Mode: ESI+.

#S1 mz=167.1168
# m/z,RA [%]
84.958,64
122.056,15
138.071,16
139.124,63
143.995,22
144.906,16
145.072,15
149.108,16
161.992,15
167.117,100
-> Ion formula probably C9H15N2O+. A better scan would help confirm this. Elutes at 771 s.

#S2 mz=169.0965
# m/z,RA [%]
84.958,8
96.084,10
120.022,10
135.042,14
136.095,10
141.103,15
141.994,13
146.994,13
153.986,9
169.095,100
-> Ion formula probably C8H13N2O2+. May be an in-source fragment. Elutes at 760 s.

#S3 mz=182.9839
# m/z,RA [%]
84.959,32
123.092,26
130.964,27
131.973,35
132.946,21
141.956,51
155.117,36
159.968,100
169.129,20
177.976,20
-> Likely inorganic or metal-containing ion. A better scan would help confirm this. Estimated probability 0.74. Elutes at 761 s.

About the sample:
Mass spectrometer: maXis 4G
Run type: blank
Data set: AMG Bloom Attack
